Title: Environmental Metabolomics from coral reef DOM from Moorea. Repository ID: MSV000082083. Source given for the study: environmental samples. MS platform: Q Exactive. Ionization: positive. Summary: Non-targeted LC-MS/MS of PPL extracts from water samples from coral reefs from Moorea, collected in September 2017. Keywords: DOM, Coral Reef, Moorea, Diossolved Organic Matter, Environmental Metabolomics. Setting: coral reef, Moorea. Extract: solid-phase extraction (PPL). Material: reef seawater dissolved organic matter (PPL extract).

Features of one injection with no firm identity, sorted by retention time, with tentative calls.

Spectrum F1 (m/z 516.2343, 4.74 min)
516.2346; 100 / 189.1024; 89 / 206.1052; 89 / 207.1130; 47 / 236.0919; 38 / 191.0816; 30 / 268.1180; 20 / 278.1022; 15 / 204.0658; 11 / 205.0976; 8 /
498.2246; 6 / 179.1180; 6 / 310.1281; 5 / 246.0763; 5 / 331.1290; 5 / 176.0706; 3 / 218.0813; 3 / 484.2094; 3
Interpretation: Ranked ion formulas (unconfirmed): C26H34N3O8+, score 0.66. If right, neutral C26H33N3O8, [M+H]+. Under C26H34N3O8+: fragment formulas: 498.2246 C26H32N3O7+, 331.1290 C17H19N2O5+, 310.1281 C15H20NO6+, 278.1022 C14H16NO5+, 268.1180 C13H18NO5+, 246.0763 C13H12NO4+, 236.0919 C12H14NO4+, 207.1130 C11H15N2O2+, 205.0976 C11H13N2O2+, 204.0658 C11H10NO3+, 191.0816 C10H11N2O2+, 189.1024 C11H13N2O+, 179.1180 C10H15N2O+.

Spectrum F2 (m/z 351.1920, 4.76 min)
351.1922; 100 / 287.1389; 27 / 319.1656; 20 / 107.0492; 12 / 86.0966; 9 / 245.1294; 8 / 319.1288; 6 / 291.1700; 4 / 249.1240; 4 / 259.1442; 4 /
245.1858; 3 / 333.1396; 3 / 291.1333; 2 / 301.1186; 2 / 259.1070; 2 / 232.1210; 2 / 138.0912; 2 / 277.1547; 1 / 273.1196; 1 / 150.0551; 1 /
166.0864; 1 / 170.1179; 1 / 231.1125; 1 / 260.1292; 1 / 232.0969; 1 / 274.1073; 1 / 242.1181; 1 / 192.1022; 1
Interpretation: Best ion formula, uncertain: C18H27N2O5+. Estimated probability 0.82.
Assigned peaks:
86.0966 C5H12N+
107.0492 C7H7O+
138.0912 C8H12NO+
150.0551 C8H8NO2+
166.0864 C9H12NO2+
170.1179 C9H16NO2+
245.1294 C14H17N2O2+
249.1240 C13H17N2O3+
259.1442 C15H19N2O2+ (C3H8O3 lost)
277.1547 C15H21N2O3+ (C3H6O2 lost)
287.1389 C16H19N2O3+ (C2H8O2 lost)
291.1333 C15H19N2O4+ (C3H8O lost)
291.1700 C16H23N2O3+ (C2H4O2 lost)
319.1656 C17H23N2O4+ (CH4O lost)
351.1922 C18H27N2O5+ (precursor)

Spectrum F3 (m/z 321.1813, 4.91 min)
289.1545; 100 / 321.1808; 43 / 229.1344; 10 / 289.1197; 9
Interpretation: Best ion formula, uncertain: C17H25N2O4+. Estimated probability 0.74.
Assigned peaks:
229.1344 C14H17N2O+ (C3H8O3 lost)
289.1545 C16H21N2O3+ (CH4O lost)
321.1808 C17H25N2O4+ (precursor)

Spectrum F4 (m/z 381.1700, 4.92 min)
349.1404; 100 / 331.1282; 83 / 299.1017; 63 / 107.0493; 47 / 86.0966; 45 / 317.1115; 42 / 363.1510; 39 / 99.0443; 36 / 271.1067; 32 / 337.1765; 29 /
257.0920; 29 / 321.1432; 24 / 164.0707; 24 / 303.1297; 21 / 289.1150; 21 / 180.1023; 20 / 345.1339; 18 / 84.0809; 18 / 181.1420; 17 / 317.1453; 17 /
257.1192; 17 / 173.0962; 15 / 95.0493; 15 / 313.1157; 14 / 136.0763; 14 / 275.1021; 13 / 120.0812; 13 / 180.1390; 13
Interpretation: Small ions: 136.0763 C8H10NO+, 120.0812 C8H10N+, 107.0493 C7H7O+, 99.0443 C5H7O2+, 95.0493 C6H7O+, 86.0966 C5H12N+, 84.0809 C5H10N+.

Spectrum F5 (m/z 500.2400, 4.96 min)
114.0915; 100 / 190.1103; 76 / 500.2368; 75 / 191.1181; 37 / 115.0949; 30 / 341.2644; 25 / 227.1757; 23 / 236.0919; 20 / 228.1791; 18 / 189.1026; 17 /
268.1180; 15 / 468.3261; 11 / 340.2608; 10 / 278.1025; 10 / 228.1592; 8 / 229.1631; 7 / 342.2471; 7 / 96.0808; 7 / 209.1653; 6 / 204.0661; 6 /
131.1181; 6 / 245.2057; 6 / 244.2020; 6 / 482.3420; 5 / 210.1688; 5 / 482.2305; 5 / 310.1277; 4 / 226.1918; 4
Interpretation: Small ions: 131.1181 C6H15N2O+, 114.0915 C6H12NO+, 96.0808 C6H10N+.

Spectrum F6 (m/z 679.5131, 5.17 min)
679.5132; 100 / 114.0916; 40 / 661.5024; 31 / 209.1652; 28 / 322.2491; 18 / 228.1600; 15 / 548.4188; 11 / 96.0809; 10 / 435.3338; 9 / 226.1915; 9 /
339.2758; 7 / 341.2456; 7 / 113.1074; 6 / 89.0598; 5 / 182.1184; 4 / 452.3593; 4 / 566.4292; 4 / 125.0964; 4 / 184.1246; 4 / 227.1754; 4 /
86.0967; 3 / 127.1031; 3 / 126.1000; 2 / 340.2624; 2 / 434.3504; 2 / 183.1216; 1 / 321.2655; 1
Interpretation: Best ion formula, uncertain: C36H67N6O6+. A better scan would help confirm this. Estimated probability 0.79.
Assigned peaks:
86.0967 C5H12N+
96.0809 C6H10N+
113.1074 C6H13N2+
114.0916 C6H12NO+
125.0964 C8H13O+
182.1184 C10H16NO2+
184.1246 C14H16+•
209.1652 C12H21N2O+
226.1915 C12H24N3O+
227.1754 C12H23N2O2+
228.1600 C12H22NO3+
322.2491 C18H32N3O2+
339.2758 C18H35N4O2+
341.2456 C19H29N6+
434.3504 C24H44N5O2+
435.3338 C24H43N4O3+
452.3593 C24H46N5O3+
548.4188 C30H54N5O4+
566.4292 C30H56N5O5+
661.5024 C36H65N6O5+ (H2O lost)
679.5132 C36H67N6O6+ (precursor)

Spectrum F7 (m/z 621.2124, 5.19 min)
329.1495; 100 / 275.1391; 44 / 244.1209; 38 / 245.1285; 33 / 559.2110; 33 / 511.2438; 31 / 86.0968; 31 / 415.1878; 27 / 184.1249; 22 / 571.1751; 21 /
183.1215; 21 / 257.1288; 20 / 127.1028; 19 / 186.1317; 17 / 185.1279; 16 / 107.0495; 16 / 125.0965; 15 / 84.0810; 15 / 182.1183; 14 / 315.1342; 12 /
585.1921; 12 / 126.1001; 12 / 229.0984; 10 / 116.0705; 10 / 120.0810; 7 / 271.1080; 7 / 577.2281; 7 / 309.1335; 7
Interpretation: Neutral losses: 2 H2O to 585.1921. Small ions: 125.0965 C8H13O+, 120.0810 C8H10N+, 116.0705 C5H10NO2+, 107.0495 C7H7O+, 86.0968 C5H12N+, 84.0810 C5H10N+.

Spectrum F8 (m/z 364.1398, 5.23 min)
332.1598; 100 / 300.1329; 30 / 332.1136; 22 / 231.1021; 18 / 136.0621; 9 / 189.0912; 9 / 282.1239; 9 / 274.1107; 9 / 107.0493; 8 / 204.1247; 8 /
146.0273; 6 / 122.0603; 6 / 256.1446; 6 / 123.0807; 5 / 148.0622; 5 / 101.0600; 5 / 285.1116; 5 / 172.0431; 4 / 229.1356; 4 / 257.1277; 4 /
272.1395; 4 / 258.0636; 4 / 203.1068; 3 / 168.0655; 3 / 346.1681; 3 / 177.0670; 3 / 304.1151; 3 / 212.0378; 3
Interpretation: Likely metal adduct ion. Estimated probability 0.51.

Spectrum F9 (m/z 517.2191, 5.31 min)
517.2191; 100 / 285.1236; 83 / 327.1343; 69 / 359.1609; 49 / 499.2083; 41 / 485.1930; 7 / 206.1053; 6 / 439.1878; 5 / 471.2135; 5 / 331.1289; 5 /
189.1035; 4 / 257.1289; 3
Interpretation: Neutral losses: H2O to 499.2083. Ranked ion formulas (unconfirmed): C26H33N2O9+, score 0.72; C27H37N2O4S2+, score 0.24. If right, neutral C26H32N2O9, [M+H]+. Under C26H33N2O9+: peaks explained: 499.2083 C26H31N2O8+, 485.1930 C25H29N2O8+, 471.2135 C25H31N2O7+, 439.1878 C24H27N2O6+, 359.1609 C19H23N2O5+, 331.1289 C17H19N2O5+, 327.1343 C18H19N2O4+, 285.1236 C16H17N2O3+, 189.1035 C11H13N2O+.

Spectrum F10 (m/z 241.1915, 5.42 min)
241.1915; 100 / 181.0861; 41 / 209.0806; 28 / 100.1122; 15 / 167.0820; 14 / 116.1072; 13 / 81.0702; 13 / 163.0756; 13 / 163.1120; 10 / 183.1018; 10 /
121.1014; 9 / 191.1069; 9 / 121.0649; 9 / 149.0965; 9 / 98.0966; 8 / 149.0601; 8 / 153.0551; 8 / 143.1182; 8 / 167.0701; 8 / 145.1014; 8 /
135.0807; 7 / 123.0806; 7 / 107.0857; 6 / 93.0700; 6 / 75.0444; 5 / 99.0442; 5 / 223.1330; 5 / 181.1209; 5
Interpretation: Best ion formula, uncertain: C13H25N2O2+.

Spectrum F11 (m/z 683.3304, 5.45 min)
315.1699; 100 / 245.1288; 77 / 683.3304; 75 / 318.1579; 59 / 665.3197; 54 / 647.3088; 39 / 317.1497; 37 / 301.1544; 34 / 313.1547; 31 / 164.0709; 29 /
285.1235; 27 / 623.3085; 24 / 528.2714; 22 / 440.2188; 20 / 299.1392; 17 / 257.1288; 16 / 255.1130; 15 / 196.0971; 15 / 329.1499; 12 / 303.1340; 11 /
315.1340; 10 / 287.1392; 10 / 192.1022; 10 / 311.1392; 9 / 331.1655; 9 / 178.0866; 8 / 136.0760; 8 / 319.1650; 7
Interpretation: Neutral losses: H2O to 665.3197, 2 H2O to 647.3088, C2H4O2 to 623.3085. Ranked ion formulas (unconfirmed): C38H46F3N2O6+, score 0.83. If right, neutral C38H45F3N2O6, [M+H]+. Under C38H46F3N2O6+: main product ions: 665.3197 C38H44F3N2O5+, 647.3088 C38H42F3N2O4+, 623.3085 C36H42F3N2O4+, 329.1499 C18H21N2O4+, 319.1650 C17H23N2O4+, 317.1497 C17H21N2O4+, 315.1699 C18H23N2O3+, 315.1340 C17H19N2O4+, 313.1547 C18H21N2O3+, 311.1392 C18H19N2O3+, 303.1340 C16H19N2O4+, 301.1544 C17H21N2O3+, 299.1392 C17H19N2O3+, 287.1392 C16H19N2O3+, 285.1235 C16H17N2O3+, 257.1288 C15H17N2O2+, 255.1130 C15H15N2O2+, 245.1288 C14H17N2O2+, 196.0971 C10H14NO3+, 192.1022 C11H14NO2+, 178.0866 C10H12NO2+, 164.0709 C9H10NO2+, 136.0760 C8H10NO+.

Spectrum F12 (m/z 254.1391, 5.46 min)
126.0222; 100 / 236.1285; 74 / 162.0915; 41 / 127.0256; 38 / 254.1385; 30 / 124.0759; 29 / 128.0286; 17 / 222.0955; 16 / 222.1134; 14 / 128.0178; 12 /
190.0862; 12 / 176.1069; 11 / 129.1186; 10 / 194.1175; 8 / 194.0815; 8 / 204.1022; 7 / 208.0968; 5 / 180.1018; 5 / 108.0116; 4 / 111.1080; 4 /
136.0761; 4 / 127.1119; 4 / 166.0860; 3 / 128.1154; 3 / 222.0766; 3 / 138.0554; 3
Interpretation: Best ion formula, uncertain: C13H20NO4+. Estimated probability 0.57.
Assigned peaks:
124.0759 C7H10NO+
162.0915 C10H12NO+ (C3H8O3 lost)
176.1069 C11H14NO+ (C2H6O3 lost)
180.1018 C10H14NO2+ (C3H6O2 lost)
190.0862 C11H12NO2+ (C2H8O2 lost)
194.0815 C10H12NO3+ (C3H8O lost)
194.1175 C11H16NO2+ (C2H4O2 lost)
204.1022 C12H14NO2+ (CH6O2 lost)
208.0968 C11H14NO3+ (C2H6O lost)
222.1134 C12H16NO3+ (CH4O lost)
236.1285 C13H18NO3+ (H2O lost)
254.1385 C13H20NO4+ (precursor)

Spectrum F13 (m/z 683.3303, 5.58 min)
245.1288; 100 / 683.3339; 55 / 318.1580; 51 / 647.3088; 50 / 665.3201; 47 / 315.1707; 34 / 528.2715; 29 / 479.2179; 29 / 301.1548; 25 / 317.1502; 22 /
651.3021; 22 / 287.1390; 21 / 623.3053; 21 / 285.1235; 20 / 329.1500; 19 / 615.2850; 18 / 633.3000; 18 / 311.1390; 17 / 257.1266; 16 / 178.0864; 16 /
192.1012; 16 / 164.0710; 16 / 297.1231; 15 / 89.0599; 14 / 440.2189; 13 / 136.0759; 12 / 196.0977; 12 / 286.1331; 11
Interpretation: Neutral losses: H2O to 665.3201, 2 H2O to 647.3088. Small ions: 136.0759 C8H10NO+, 89.0599 C4H9O2+.

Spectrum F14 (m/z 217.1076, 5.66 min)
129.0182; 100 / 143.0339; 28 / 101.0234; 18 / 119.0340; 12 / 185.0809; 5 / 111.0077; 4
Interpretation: Ion C10H17O5+, likely [M+H]+ of C10H16O5; structure open. Estimated probability 0.84.
Assigned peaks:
101.0234 C4H5O3+
119.0340 C4H7O4+ (C6H10O lost)
129.0182 C5H5O4+ (C5H12O lost)
143.0339 C6H7O4+ (C4H10O lost)
185.0809 C9H13O4+ (CH4O lost)

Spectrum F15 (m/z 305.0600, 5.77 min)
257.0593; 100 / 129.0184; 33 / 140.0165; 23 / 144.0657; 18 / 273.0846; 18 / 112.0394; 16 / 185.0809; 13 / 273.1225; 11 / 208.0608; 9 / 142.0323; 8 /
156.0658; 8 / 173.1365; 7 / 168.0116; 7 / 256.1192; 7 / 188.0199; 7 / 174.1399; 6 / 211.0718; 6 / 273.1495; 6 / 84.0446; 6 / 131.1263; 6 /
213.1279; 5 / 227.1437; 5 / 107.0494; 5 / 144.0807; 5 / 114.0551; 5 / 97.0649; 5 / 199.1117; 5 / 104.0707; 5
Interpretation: Small ions: 144.0807 C10H10N+, 144.0657 C6H10NO3+, 129.0184 C5H5O4+, 114.0551 C5H8NO2+, 112.0394 C5H6NO2+, 107.0494 C7H7O+, 97.0649 C6H9O+, 84.0446 C4H6NO+. Ranked ion formulas (unconfirmed): C14H13N2O4S+, score 0.10.
